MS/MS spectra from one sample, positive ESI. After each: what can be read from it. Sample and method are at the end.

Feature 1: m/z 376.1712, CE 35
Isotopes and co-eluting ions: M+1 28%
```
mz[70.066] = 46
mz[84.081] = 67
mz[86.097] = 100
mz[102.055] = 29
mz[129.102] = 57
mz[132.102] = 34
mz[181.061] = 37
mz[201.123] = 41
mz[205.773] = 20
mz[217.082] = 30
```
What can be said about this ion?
Likely formula C15H25N3O8 ([M+H]+, ion C15H26N3O8+). A better scan would help confirm this. (p = 0.91). It comes off at 593 s.
Annotated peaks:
- 217.082: C8H13N2O5+
- 201.123: C9H17N2O3+
- 181.061: C8H9N2O3+
- 132.102: C6H14NO2+
- 129.102: C6H13N2O+
- 102.055: C4H8NO2+
- 86.097: C5H12N+
- 84.081: C5H10N+
- 70.066: C4H8N+

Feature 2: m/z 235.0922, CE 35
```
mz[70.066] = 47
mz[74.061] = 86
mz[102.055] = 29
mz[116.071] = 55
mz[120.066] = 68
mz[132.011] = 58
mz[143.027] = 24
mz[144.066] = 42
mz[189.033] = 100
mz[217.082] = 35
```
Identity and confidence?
Likely formula C8H14N2O6 ([M+H]+, ion C8H15N2O6+). (p = 0.99). It comes off at 593 s.
Annotated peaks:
- 217.082: C8H13N2O5+ (H2O lost)
- 144.066: C6H10NO3+ (C2H5NO3 lost)
- 120.066: C4H10NO3+
- 116.071: C5H10NO2+
- 102.055: C4H8NO2+
- 74.061: C3H8NO+
- 70.066: C4H8N+

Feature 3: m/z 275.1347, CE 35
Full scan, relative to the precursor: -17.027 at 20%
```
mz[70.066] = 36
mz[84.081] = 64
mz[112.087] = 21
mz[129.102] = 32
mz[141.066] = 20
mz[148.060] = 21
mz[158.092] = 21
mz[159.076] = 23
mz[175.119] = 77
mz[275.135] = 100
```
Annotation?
[M+H]+ of C10H18N4O5; probably 5-carbamimidamido-2-(3-carboxypropanoylamino)pentanoic acid, NC(N)=NCCCC(NC(=O)CCC(=O)O)C(=O)O or a near isomer. (p = 0.78). It comes off at 594 s.
Possible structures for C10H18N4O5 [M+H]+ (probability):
- 5-carbamimidamido-2-(3-carboxypropanoylamino)pentanoic acid, NC(N)=NCCCC(NC(=O)CCC(=O)O)C(=O)O (10%)
- not listed (90%)
Annotated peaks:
- 275.135: C10H19N4O5+ precursor
- 175.119: C6H15N4O2+
- 159.076: C6H11N2O3+
- 158.092: C6H12N3O2+
- 148.060: C5H10NO4+
- 141.066: C6H9N2O2+
- 129.102: C6H13N2O+
- 112.087: C5H10N3+
- 84.081: C5H10N+
- 70.066: C4H8N+

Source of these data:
Species: Bacteroides thetaiotaomicron
Instrument: Thermo Q-Exactive HF
Time: 24 h
Method: HILIC-HRMS
Treatment: 13C-labelled inulin tracer
Material: microbial cells
Strain: ATCC 29148
Study: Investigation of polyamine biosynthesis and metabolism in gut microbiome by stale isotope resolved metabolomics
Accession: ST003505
